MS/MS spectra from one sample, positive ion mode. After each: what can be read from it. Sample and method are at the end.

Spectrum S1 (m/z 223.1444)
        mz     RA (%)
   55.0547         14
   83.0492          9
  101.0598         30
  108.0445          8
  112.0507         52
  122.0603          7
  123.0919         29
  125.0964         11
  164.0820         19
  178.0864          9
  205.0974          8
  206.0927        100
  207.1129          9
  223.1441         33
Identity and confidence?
Ion formula C12H19N2O2+; adduct and structure open. Elutes at 27 s.

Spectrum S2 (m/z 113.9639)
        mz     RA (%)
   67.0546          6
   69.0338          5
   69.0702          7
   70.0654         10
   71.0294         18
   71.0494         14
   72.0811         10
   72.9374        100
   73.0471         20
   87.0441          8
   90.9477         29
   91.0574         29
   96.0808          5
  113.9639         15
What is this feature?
Probably not a sample metabolite as such: iron adduct ion, FeC2H4NO+. Estimated probability 0.97. Elutes at 41 s.

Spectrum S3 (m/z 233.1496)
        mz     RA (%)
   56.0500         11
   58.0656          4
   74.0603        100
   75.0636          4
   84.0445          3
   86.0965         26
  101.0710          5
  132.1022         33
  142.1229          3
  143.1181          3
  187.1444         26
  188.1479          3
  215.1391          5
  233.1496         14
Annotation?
C10H21N2O4+; most likely C10H20N2O4 as [M+H]+. No structure assigned. Class: Carboxylic acids and derivatives. Estimated probability 0.99. Elutes at 34 s.
Chance of each structure for C10H20N2O4 [M+H]+: Threonylleucine, CC(C)CC(NC(=O)C(N)C(C)O)C(=O)O (30%); Thr-Ile, CCC(C)C(NC(=O)C(N)C(C)O)C(=O)O (10%); none of these (60%)
Peaks: 233.1496 C10H21N2O4+ precursor; 215.1391 C10H19N2O3+ loss of H2O; 187.1444 C9H19N2O2+ loss of CH2O2; 132.1022 C6H14NO2+ loss of C4H7NO2; 101.0710 C4H9N2O+ loss of C6H12O3; 86.0965 C5H12N+ loss of C5H9NO4; 74.0603 C3H8NO+ loss of C7H13NO3; 56.0500 C3H6N+ loss of C7H15NO4

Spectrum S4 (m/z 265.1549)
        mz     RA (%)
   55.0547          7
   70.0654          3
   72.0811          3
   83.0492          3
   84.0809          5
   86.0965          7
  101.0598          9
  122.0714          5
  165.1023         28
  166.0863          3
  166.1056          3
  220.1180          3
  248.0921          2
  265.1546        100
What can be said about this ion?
Ion formula C14H21N2O3+; adduct and structure open. This scan alone may not settle the call. Estimated probability 0.97. Elutes at 37 s.
Peaks: 265.1546 C14H21N2O3+ precursor; 166.0863 C9H12NO2+ loss of C5H9NO; 165.1023 C9H13N2O+ loss of C5H8O2; 101.0598 C5H9O2+ loss of C9H12N2O; 86.0965 C5H12N+ loss of C9H9NO3; 84.0809 C5H10N+ loss of C9H11NO3; 83.0492 C5H7O+ loss of C9H14N2O2; 72.0811 C4H10N+ loss of C10H11NO3; 70.0654 C4H8N+ loss of C10H13NO3; 55.0547 C4H7+

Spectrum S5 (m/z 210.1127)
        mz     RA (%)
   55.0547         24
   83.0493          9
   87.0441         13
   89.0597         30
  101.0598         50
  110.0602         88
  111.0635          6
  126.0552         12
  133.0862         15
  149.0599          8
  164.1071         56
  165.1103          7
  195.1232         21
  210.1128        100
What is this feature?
Ion formula C11H16NO3+; adduct and structure open. This scan alone may not settle the call. Estimated probability 0.91. Elutes at 31 s.
Peaks: 210.1128 C11H16NO3+ precursor; 164.1071 C10H14NO+ loss of CH2O2; 149.0599 C9H9O2+ loss of C2H7NO; 126.0552 C6H8NO2+ loss of C5H8O; 110.0602 C6H8NO+ loss of C5H8O2; 101.0598 C5H9O2+ loss of C6H7NO; 87.0441 C4H7O2+ loss of C7H9NO; 83.0493 C5H7O+ loss of C6H9NO2; 55.0547 C4H7+ loss of C7H9NO3

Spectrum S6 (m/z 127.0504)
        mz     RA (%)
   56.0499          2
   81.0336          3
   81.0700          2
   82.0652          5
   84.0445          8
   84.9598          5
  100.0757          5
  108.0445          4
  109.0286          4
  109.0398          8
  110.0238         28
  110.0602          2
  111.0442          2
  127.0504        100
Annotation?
Likely Thymine, Cc1cnc(O)nc1O (C5H6N2O2, [M+H]+). Class: Diazines. Estimated probability 0.85. Elutes at 30 s.
Chance of each structure for C5H6N2O2 [M+H]+: Thymine, Cc1cnc(O)nc1O (85%); none of these (15%)
Peaks: 127.0504 C5H7N2O2+ precursor; 110.0238 C5H4NO2+ loss of NH3; 109.0398 C5H5N2O+ loss of H2O; 84.0445 C4H6NO+ loss of HNCO; 56.0499 C3H6N+ loss of C2HNO2

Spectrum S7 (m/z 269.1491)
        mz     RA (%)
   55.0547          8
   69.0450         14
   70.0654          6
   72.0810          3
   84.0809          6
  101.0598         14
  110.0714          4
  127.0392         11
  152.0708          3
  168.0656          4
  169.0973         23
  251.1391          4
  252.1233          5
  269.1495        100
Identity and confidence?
Best ion formula, uncertain: C13H21N2O4+. This scan alone may not settle the call. Estimated probability 0.71. Elutes at 30 s.
Peaks: 269.1495 C13H21N2O4+ precursor; 252.1233 C13H18NO4+ loss of NH3; 251.1391 C13H19N2O3+ loss of H2O; 169.0973 C8H13N2O2+ loss of C5H8O2; 168.0656 C8H10NO3+ loss of C5H11NO; 152.0708 C8H10NO2+ loss of C5H11NO2; 127.0392 C6H7O3+ loss of C7H14N2O; 101.0598 C5H9O2+ loss of C8H12N2O2; 84.0809 C5H10N+ loss of C8H11NO4; 72.0810 C4H10N+ loss of C9H11NO4; 70.0654 C4H8N+ loss of C9H13NO4; 69.0450 C3H5N2+; 55.0547 C4H7+

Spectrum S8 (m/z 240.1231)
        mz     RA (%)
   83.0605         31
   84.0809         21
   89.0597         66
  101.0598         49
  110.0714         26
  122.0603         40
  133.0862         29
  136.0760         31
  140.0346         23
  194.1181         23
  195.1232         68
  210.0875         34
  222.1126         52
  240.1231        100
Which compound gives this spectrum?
C12H18NO4+; most likely C12H17NO4 as [M+H]+. No structure assigned. Estimated probability 0.79. Elutes at 30 s.
Peaks: 240.1231 C12H18NO4+ precursor; 222.1126 C12H16NO3+ loss of H2O; 194.1181 C11H16NO2+ loss of CH2O2; 140.0346 C6H6NO3+ loss of C6H12O; 136.0760 C8H10NO+ loss of C4H8O3; 133.0862 C6H13O3+ loss of C6H5NO; 122.0603 C7H8NO+ loss of C5H10O3; 101.0598 C5H9O2+ loss of C7H9NO2; 89.0597 C4H9O2+ loss of C8H9NO2; 84.0809 C5H10N+ loss of C7H8O4

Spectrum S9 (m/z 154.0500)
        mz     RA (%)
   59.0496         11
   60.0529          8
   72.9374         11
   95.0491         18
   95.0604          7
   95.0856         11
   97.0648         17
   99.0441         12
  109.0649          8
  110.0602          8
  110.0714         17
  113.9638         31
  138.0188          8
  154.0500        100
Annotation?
Best ion formula, uncertain: C7H8NO3+. Elutes at 36 s.

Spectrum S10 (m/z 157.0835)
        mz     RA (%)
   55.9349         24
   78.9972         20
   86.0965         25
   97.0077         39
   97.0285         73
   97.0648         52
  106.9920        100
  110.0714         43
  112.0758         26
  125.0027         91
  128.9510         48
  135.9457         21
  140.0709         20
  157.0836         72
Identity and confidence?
Fragments with one fitting formula: 112.0758 C6H10NO+, 110.0714 C5H8N3+, 97.0285 C5H5O2+. Commonly read as 110.0714 (histidine immonium), though other structures fit. No formula scored well. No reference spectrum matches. Elutes at 38 s.

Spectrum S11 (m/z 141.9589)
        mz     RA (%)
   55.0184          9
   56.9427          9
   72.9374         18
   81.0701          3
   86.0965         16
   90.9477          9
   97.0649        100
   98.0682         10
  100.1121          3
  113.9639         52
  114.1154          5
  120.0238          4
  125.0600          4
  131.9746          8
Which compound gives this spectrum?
Probably not a sample metabolite as such: iron adduct ion, FeC3H4NO2+. Estimated probability 0.97. Elutes at 39 s.

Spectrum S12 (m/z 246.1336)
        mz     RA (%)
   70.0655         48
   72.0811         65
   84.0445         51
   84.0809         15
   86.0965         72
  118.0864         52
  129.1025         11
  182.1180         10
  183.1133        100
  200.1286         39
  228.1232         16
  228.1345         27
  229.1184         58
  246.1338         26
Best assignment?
Ion formula C11H20NO5+; adduct and structure open. Class: Carboxylic acids and derivatives. Estimated probability 0.95. Elutes at 26 s.
Peaks: 246.1338 C11H20NO5+ precursor; 228.1232 C11H18NO4+ loss of H2O; 200.1286 C10H18NO3+ loss of CH2O2; 182.1180 C10H16NO2+ loss of CH2O2 + H2O; 118.0864 C5H12NO2+ loss of C6H8O3; 86.0965 C5H12N+ loss of C6H8O5; 84.0809 C5H10N+ loss of C6H10O5; 84.0445 C4H6NO+ loss of C7H14O4; 72.0811 C4H10N+ loss of C7H10O5; 70.0655 C4H8N+ loss of C7H12O5

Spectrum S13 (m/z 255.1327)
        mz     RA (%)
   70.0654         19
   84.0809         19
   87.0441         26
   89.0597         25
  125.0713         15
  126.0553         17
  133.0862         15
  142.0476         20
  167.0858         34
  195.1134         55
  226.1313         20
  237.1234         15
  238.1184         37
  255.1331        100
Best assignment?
C10H20N2NaO4+; most likely C10H20N2O4 as [M+Na]+. No structure assigned. Estimated probability 0.77. Elutes at 34 s.
Peaks: 255.1331 C10H20N2NaO4+ precursor; 195.1134 C10H15N2O2+ loss of H5NaO2; 142.0476 C4H9NNaO3+ loss of C6H11NO; 133.0862 C6H13O3+ loss of C4H7N2NaO; 126.0553 C6H8NO2+ loss of C4H12NNaO2; 125.0713 C6H9N2O+ loss of C4H11NaO3; 89.0597 C4H9O2+ loss of C6H11N2NaO2; 87.0441 C4H7O2+ loss of C6H13N2NaO2; 84.0809 C5H10N+ loss of C5H10NNaO4; 70.0654 C4H8N+ loss of C6H12NNaO4

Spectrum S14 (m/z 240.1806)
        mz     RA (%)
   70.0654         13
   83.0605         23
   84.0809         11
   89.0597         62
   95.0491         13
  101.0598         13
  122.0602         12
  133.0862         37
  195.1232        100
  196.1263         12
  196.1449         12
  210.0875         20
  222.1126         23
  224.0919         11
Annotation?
Best ion formula, uncertain: C10H26NO5+. Estimated probability 0.60. Elutes at 32 s.
Chance of each structure for C10H22O5 [M+NH4]+: 3,6,9,12-Tetraoxatetradecan-1-ol, CCOCCOCCOCCOCCO (11%); none of these (89%)
Peaks: 195.1232 C8H19O5+ loss of C2H7N; 101.0598 C5H9O2+ loss of C5H17NO3; 95.0491 C6H7O+ loss of C4H19NO4; 89.0597 C4H9O2+ loss of C6H17NO3

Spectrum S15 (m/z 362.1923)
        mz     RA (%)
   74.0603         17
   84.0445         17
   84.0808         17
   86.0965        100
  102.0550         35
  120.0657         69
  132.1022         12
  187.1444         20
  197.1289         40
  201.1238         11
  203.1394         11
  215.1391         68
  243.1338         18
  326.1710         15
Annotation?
Tentatively Leu-Thr-Glu, CC(C)CC(N)C(=O)NC(C(=O)NC(CCC(=O)O)C(=O)O)C(C)O or a related isomer (C15H27N3O7, [M+H]+). Class: Polypeptides. Estimated probability 0.51. Elutes at 34 s.
Chance of each structure for C15H27N3O7 [M+H]+: Leu-Glu-Thr, CC(C)CC(N)C(=O)NC(CCC(=O)O)C(=O)NC(C(=O)O)C(C)O (9%); Ile-Glu-Thr, CCC(C)C(N)C(=O)NC(CCC(=O)O)C(=O)NC(C(=O)O)C(C)O (5%); Leu-Thr-Glu, CC(C)CC(N)C(=O)NC(C(=O)NC(CCC(=O)O)C(=O)O)C(C)O (4%); none of these (82%)
Peaks: 326.1710 C15H24N3O5+ loss of 2 H2O; 243.1338 C11H19N2O4+ loss of C4H9NO3; 215.1391 C10H19N2O3+ loss of C5H9NO4; 203.1394 C9H19N2O3+ loss of C6H9NO4; 201.1238 C9H17N2O3+ loss of C6H11NO4; 197.1289 C10H17N2O2+ loss of C5H11NO5; 187.1444 C9H19N2O2+ loss of C6H9NO5; 132.1022 C6H14NO2+; 120.0657 C4H10NO3+; 102.0550 C4H8NO2+; 86.0965 C5H12N+; 84.0808 C5H10N+; 84.0445 C4H6NO+; 74.0603 C3H8NO+

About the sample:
Sample origin: Homo sapiens
Instrument: Q Exactive
Study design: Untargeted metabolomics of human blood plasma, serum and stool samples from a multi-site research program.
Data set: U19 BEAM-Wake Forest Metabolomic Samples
